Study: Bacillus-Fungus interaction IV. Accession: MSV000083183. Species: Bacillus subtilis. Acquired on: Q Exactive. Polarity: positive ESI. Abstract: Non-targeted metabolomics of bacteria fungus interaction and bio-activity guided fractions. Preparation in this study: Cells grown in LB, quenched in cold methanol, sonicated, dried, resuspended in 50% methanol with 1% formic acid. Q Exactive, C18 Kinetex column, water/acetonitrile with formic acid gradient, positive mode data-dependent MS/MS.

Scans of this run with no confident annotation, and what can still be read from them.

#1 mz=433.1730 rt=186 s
{"ions": {"90.072": 29,"173.134": 31,"226.085": 43,"230.079": [1000, "C11H13NNaO3+"],"230.101": 63,"372.156": [208, "C22H23NNaO3+ (CH3NO2 lost)"],"388.152": [389, "C22H23NNaO4+ (CH3NO lost)"],"433.174": [883, "precursor"]}}
Annotation: Ion C23H26N2NaO5+, likely [M+Na]+ of C23H26N2O5; structure open. Class: Carboxylic acids and derivatives. Confidence 0.87.
Ranked candidates for C23H26N2O5 [M+Na]+: 14% Quinaprilat, CC(NC(CCc1ccccc1)C(=O)O)C(=O)N1Cc2ccccc2CC1C(=O)O; 86% something else

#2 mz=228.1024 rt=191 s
{"ions": {"89.040": 20,"90.948": 19,"105.935": 32,"112.050": 29,"128.951": 58,"135.081": 24,"149.175": 20,"163.940": 119,"163.965": 31,"165.070": [112, "C13H9+ (CH5NO2 lost)"],"177.019": 34,"180.081": [54, "C13H10N+ (CH4O2 lost)"],"181.951": 98,"182.097": [772, "C13H12N+ (CH2O2 lost)"],"186.956": 52,"193.121": 30,"200.108": 23,"228.102": [1000, "precursor"]}}
Annotation: Ion C14H14NO2+, likely [M+H]+ of C14H13NO2; structure open. Confidence 0.84.

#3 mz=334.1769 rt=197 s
{"ions": {"86.097": [713, "C5H12N+"],"91.054": [182, "C7H7+"],"114.091": 36,"118.065": [230, "C8H8N+"],"130.065": [136, "C9H8N+"],"132.081": 21,"143.085": [102, "C11H11+"],"169.101": [102, "C13H13+"],"172.076": [59, "C11H10NO+"],"186.128": [344, "C13H16N+"],"187.087": 23,"203.154": 24,"214.123": 27,"221.092": [288, "C11H13N2O3+"],"231.149": [128, "C14H19N2O+"],"243.150": 23,"289.155": [1000, "C16H21N2O3+ (CH3NO lost)"],"334.176": [48, "precursor"]}}
Annotation: Ion C17H24N3O4+, likely [M+H]+ of C17H23N3O4; structure open. Confidence 0.75.

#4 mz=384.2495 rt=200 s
{"ions": {"95.086": [41, "C7H11+"],"109.101": 40,"112.039": 22,"112.112": [43, "C7H14N+"],"137.096": [89, "C9H13O+"],"154.123": [1000, "C9H16NO+"],"155.107": 13,"196.133": [110, "C11H18NO2+"],"210.112": 27,"213.160": [221, "C11H21N2O2+"],"214.144": 26,"269.150": [147, "C13H21N2O4+"],"325.212": [49, "C17H29N2O4+ (C2H5NO lost)"],"384.249": [86, "precursor"]}}
Annotation: Ion C19H34N3O5+, likely [M+H]+ of C19H33N3O5; structure open. Class: Carboxylic acids and derivatives. Confidence 0.78.

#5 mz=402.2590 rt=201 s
{"ions": {"93.070": 15,"95.086": [137, "C7H11+"],"99.081": 39,"109.101": [93, "C8H13+"],"112.112": [69, "C7H14N+"],"116.107": [650, "C6H14NO+"],"119.086": 23,"137.096": [179, "C9H13O+"],"154.123": [1000, "C9H16NO+"],"155.107": [48, "C9H15O2+"],"172.134": 35,"196.133": [145, "C11H18NO2+"],"210.112": 27,"213.160": [313, "C11H21N2O2+"],"214.144": [468, "C11H20NO3+"],"269.150": [170, "C13H21N2O4+"],"325.212": [80, "C17H29N2O4+ (C2H7NO2 lost)"],"384.250": [195, "C19H34N3O5+ (H2O lost)"]}}
Annotation: Tentative composition C19H36N3O6+. Another ion of the same compound would help confirm this. Confidence 0.59.

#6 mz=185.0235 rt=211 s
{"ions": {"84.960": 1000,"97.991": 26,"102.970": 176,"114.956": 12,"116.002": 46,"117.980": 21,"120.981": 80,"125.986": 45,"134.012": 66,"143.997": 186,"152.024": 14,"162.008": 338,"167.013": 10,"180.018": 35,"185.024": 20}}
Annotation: Reads as calcium adduct ion (CaC5H9N2O3+). Confidence 0.93.

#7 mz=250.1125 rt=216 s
{"ions": {"134.046": 39,"165.023": 26,"182.050": [1000, "C6H8N5S+ (C5H8 lost)"],"194.050": [142, "C7H8N5S+ (C4H8 lost)"],"250.112": [632, "precursor"]}}
Annotation: [M+H]+ of C11H15N5S; best candidate, uncertain: N-(3-methylbut-2-enyl)-2-methylsulfanyl-7H-purin-6-amine, CSc1nc(NCC=C(C)C)c2[nH]cnc2n1. Confidence 0.61.
Ranked candidates for C11H15N5S [M+H]+: 61% N-(3-methylbut-2-enyl)-2-methylsulfanyl-7H-purin-6-amine, CSc1nc(NCC=C(C)C)c2[nH]cnc2n1; 39% something else

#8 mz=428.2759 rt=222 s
{"ions": {"80.014": 13,"84.045": [128, "C4H6NO+"],"94.880": 16,"97.076": 19,"102.055": [263, "C4H8NO2+"],"115.087": [1000, "C5H11N2O+"],"130.050": 26,"138.171": 13,"149.133": [40, "C11H17+"],"167.144": [52, "C11H19O+"],"184.169": [91, "C11H22NO+"],"195.219": 14,"207.077": 16,"226.119": 18,"259.141": 15,"264.160": 15,"286.202": [92, "C15H28NO4+"],"314.196": [124, "C16H28NO5+"]}}
Annotation: Ion C21H38N3O6+, likely [M+H]+ of C21H37N3O6; structure open. Class: Carboxylic acids and derivatives. Confidence 0.72.
Ranked candidates for C21H37N3O6 [M+H]+: 14% CCCCCCCCC(O)CC(=O)NC(CCC(=O)O)C(=O)N1CCCC1C(N)=O (in silico); 86% something else

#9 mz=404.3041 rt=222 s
{"ions": {"81.070": 35,"84.045": [66, "C4H6NO+"],"93.070": 16,"95.086": 37,"97.101": 15,"102.055": [355, "C4H8NO2+"],"107.085": 15,"109.101": 28,"120.066": [1000, "C4H10NO3+"],"130.050": [156, "C5H8NO3+"],"133.101": 15,"148.061": [151, "C5H10NO4+"],"161.133": 15,"249.222": 22,"350.270": [48, "C21H36NO3+ (3 H2O lost)"],"368.243": 34,"368.281": [220, "C21H38NO4+ (2 H2O lost)"],"386.252": 54}}
Annotation: Ion C21H42NO6+, likely [M+H]+ of C21H41NO6; structure open. Confidence 0.85.

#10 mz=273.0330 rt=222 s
{"ions": {"111.985": 25,"116.050": 10,"129.996": [238, "C4H4NO2S+ from *c1nc(C(=O)O)cs1"],"144.044": [1000, "C9H6NO+ from *C(=O)c1c[nH]c2ccccc12"],"273.033": [178, "precursor"]}}
Annotation: [M+H]+ of C13H8N2O3S, probably Indolokine A5, O=C(O)c1csc(C(=O)c2c[nH]c3ccccc23)n1. Confidence 0.73.
Ranked candidates for C13H8N2O3S [M+H]+: 73% Indolokine A5, O=C(O)c1csc(C(=O)c2c[nH]c3ccccc23)n1; 3% 1H-indole-3-carbonyl 1,3-thiazole-4-carboxylate, O=C(OC(=O)c1c[nH]c2ccccc12)c1cscn1; 24% something else

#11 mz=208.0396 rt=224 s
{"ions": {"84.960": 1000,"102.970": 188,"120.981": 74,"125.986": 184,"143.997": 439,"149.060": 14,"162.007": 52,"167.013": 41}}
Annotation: Reads as calcium adduct ion (CaC7H10N3O2+). Confidence 0.80.

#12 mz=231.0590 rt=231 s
{"ions": {"88.022": [171, "C3H6NS+"],"144.045": [1000, "C9H6NO+ (C3H5NS lost)"],"231.059": [113, "precursor"]}}
Annotation: [M+H]+ of C12H10N2OS; best candidate, uncertain: 3-(4,5-dihydro-1,3-thiazole-2-carbonyl)-1H-indole, O=C(C1=NCCS1)c1c[nH]c2ccccc12. Class: Indoles and derivatives. Confidence 0.56.
Ranked candidates for C12H10N2OS [M+H]+: 56% 3-(4,5-dihydro-1,3-thiazole-2-carbonyl)-1H-indole, O=C(C1=NCCS1)c1c[nH]c2ccccc12; 44% something else

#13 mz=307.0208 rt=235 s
{"ions": {"86.990": [52, "C3H3OS+"],"100.951": 10,"105.001": [31, "C3H5O2S+"],"141.978": [38, "C5H4NS2+"],"175.033": 8,"203.027": [329, "C10H7N2OS+"],"219.989": [738, "C10H6NOS2+ (C3H5NO2 lost)"],"229.043": [70, "C12H9N2OS+ (CH2O2S lost)"],"261.015": [473, "C12H9N2OS2+ (CH2O2 lost)"],"263.031": [34, "C12H11N2OS2+ (CO2 lost)"],"307.021": [1000, "precursor"]}}
Annotation: [M+H]+ of C13H10N2O3S2; best candidate, uncertain: O=C(O)C1CSC(c2csc(-c3ccccc3O)n2)=N1. Class: Carboxylic acids and derivatives. Confidence 0.55.
Ranked candidates for C13H10N2O3S2 [M+H]+: 55% O=C(O)C1CSC(c2csc(-c3ccccc3O)n2)=N1; 6% C=COc1ccc2nc(C3=NC(C(=O)O)CS3)sc2c1; 3% O=C(O)C1CSC(C=Cc2nc3ccc(O)cc3s2)=N1; 36% something else

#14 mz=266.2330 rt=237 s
{"ions": {"96.866": 35,"97.102": [60, "C7H13+"],"101.096": [56, "C6H13O+"],"115.112": [893, "C7H15O+ from *C(C)COCCCC"],"117.091": [396, "C6H13O2+ from *CC(C)OCC(C)O"],"151.162": 35,"153.858": 37,"173.154": [1000, "C10H21O2+ from *C(C)COC(C)COCCCC"],"219.918": 36,"249.206": [604, "C13H29O4+ (NH3 lost)"],"258.878": 37}}
Annotation: [M+NH4]+ of C13H28O4, probably Tri(propylene glycol) butyl ether, CCCCOCC(C)OCC(C)OCC(C)O. Confidence 0.71.
Ranked candidates for C13H28O4 [M+NH4]+: 71% Tri(propylene glycol) butyl ether, CCCCOCC(C)OCC(C)OCC(C)O; 8% 3-[3-(3-butoxypropoxy)propoxy]propan-1-ol, CCCCOCCCOCCCOCCCO; 21% something else

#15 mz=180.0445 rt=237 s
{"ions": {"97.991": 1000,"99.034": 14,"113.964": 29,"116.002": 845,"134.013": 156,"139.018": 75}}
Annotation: Reads as calcium adduct ion (CaC6H10N3O+). Confidence 0.90.

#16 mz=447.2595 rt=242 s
{"ions": {"86.097": [391, "C5H12N+"],"114.092": [70, "C6H12NO+"],"118.065": [83, "C8H8N+"],"130.065": [73, "C9H8N+"],"132.081": [123, "C9H10N+"],"132.102": [170, "C6H14NO2+"],"133.065": [1000, "C9H9O+"],"175.087": [132, "C10H11N2O+"],"186.128": [94, "C13H16N+"],"187.087": [660, "C11H11N2O+"],"203.082": [218, "C11H11N2O2+"],"231.149": [317, "C14H19N2O+"],"243.149": [352, "C15H19N2O+"],"271.144": [714, "C16H19N2O2+"],"299.140": [87, "C17H19N2O3+"],"334.178": [169, "C17H24N3O4+"],"402.239": [244, "C22H32N3O4+ (CH3NO lost)"],"447.265": [59, "precursor"]}}
Annotation: Ion C23H35N4O5+, likely [M+H]+ of C23H34N4O5; structure open. Confidence 0.90.

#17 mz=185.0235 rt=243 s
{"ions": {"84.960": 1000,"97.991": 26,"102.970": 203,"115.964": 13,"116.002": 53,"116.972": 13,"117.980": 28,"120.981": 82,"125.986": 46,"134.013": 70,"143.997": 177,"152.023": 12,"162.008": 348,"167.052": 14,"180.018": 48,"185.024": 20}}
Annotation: Reads as calcium adduct ion (CaC5H9N2O3+). Confidence 0.93.

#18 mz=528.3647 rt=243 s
{"ions": {"84.045": [111, "C4H6NO+"],"95.086": 20,"97.076": 24,"102.055": [177, "C4H8NO2+"],"115.087": [1000, "C5H11N2O+"],"130.050": [128, "C5H8NO3+"],"148.060": 24,"226.119": 32,"249.222": 38,"266.248": 28,"268.132": 30,"363.364": 20,"368.281": [78, "C21H38NO4+"],"378.263": 23,"396.275": [151, "C22H38NO5+"],"414.285": [108, "C22H40NO6+"],"474.964": 19,"519.994": 20}}
Annotation: Ion C27H50N3O7+, likely [M+H]+ of C27H49N3O7; structure open. Confidence 0.89.

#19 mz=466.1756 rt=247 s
{"ions": {"83.049": [82, "C5H7O+"],"163.016": 15,"175.015": 10,"260.993": 10,"337.024": [532, "C11H15O8P2+"],"393.086": [1000, "C15H23O8P2+ (C4H11N lost)"],"449.149": [206, "C19H31O8P2+ (NH3 lost)"]}}
Annotation: Tentative composition C19H34NO8P2+. Another ion of the same compound would help confirm this. Confidence 0.66.

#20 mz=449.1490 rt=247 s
{"ions": {"83.049": [221, "C5H7O+"],"91.054": 11,"98.984": 14,"141.070": 14,"147.117": 29,"151.016": 30,"159.081": 13,"163.016": 28,"175.016": 36,"181.027": 12,"227.047": 16,"239.047": 17,"260.993": [59, "C5H11O8P2+"],"337.024": [798, "C11H15O8P2+"],"393.087": [1000, "C15H23O8P2+ (C4H8 lost)"],"449.146": [64, "precursor"]}}
Annotation: [M+H]+ of C19H30O8P2; best candidate, uncertain: CC(C)(C)c1ccc(OP2(=O)OCC3(COP(=O)(O)OC3)CO2)c(C(C)(C)C)c1. Confidence 0.51.
Ranked candidates for C19H30O8P2 [M+H]+: 51% CC(C)(C)c1ccc(OP2(=O)OCC3(COP(=O)(O)OC3)CO2)c(C(C)(C)C)c1; 49% something else

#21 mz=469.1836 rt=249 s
{"ions": {"122.855": 23,"133.065": [478, "C9H9O+"],"145.177": 27,"162.946": 24,"176.861": 24,"268.740": 23,"273.211": 22,"284.339": 25,"319.116": [170, "C15H20NaO6+"],"423.177": [111, "C23H28NaO6+ (CH2O2 lost)"],"451.175": [110, "C24H28NaO7+ (H2O lost)"],"469.184": [1000, "precursor"]}}
Annotation: Tentative composition C24H30NaO8+. A better scan would help confirm this. Confidence 0.90.

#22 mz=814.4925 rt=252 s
{"ions": {"86.097": [1000, "C5H12N+"],"185.165": [127, "C10H21N2O+"],"197.129": [107, "C10H17N2O2+"],"201.124": [195, "C9H17N2O3+"],"213.160": [62, "C11H21N2O2+"],"215.139": [595, "C10H19N2O3+"],"225.123": [127, "C11H17N2O3+"],"229.118": 94,"243.134": 633,"245.186": [46, "C12H25N2O3+"],"310.213": [65, "C16H28N3O3+"],"328.187": 193,"338.208": 205,"356.218": 330,"409.280": 77,"437.275": 98,"455.284": 82,"552.305": 110}}
Annotation: Tentatively CC(C)CC(NC(=O)C(CC(C)C)NC(=O)C(CC(=O)O)NC(=O)C(NC(=O)C(CC(C)C)NC(=O)C(CC(C)C)NC(=O)C(N)CCC(=O)O)C(C)C)C(=O)O or a related isomer (C38H67N7O12, [M+H]+). Confidence 0.53.
Ranked candidates for C38H67N7O12 [M+H]+: 41% CC(C)CC(NC(=O)C(CC(C)C)NC(=O)C(CC(=O)O)NC(=O)C(NC(=O)C(CC(C)C)NC(=O)C(CC(C)C)NC(=O)C(N)CCC(=O)O)C(C)C)C(=O)O; 4% CC(C)CC(NC(=O)C(CC(=O)O)NC(=O)C(CC(C)C)NC(=O)C(NC(=O)C(CC(C)C)NC(=O)C(CC(C)C)NC(=O)C(N)CCC(=O)O)C(C)C)C(=O)O; 55% something else

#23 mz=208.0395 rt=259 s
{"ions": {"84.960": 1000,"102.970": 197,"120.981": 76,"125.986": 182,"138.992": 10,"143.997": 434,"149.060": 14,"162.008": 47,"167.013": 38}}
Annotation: Reads as calcium adduct ion (CaC7H10N3O2+). Confidence 0.80.

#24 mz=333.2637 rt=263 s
{"ions": {"81.070": [529, "C6H9+"],"85.065": [155, "C5H9O+"],"85.101": [179, "C6H13+"],"93.070": [134, "C7H9+"],"95.086": [492, "C7H11+"],"107.086": [122, "C8H11+"],"109.101": [356, "C8H13+"],"113.096": [300, "C7H13O+"],"121.101": [224, "C9H13+"],"123.117": [171, "C9H15+"],"127.112": [219, "C8H15O+"],"133.101": [172, "C10H13+"],"135.117": [226, "C10H15+"],"147.117": [127, "C11H15+"],"153.128": [120, "C10H17O+"],"187.133": [165, "C10H19O3+"],"261.221": [156, "C18H29O+ (H8O4 lost)"],"279.232": [1000, "C18H31O2+ (3 H2O lost)"]}}
Annotation: Ion C18H37O5+, likely [M+H]+ of C18H36O5; structure open. Confidence 1.00.
Ranked candidates for C18H36O5 [M+H]+: 9% 9,11,12-trihydroxyoctadecanoic acid, CCCCCCC(O)C(O)CC(O)CCCCCCCC(=O)O; 6% 10,11,12-trihydroxyoctadecanoic acid, CCCCCCC(O)C(O)C(O)CCCCCCCCC(=O)O; 5% 9,10,12-trihydroxyoctadecanoic acid, CCCCCCC(O)CC(O)C(O)CCCCCCCC(=O)O; 80% something else

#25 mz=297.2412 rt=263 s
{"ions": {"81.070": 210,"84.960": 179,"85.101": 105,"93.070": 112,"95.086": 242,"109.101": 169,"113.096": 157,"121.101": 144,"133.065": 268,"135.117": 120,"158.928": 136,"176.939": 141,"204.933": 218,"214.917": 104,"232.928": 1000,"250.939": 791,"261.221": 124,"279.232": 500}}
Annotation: The ion is C18H33O3+. Some main peaks are unassigned, so the spectrum may be mixed.
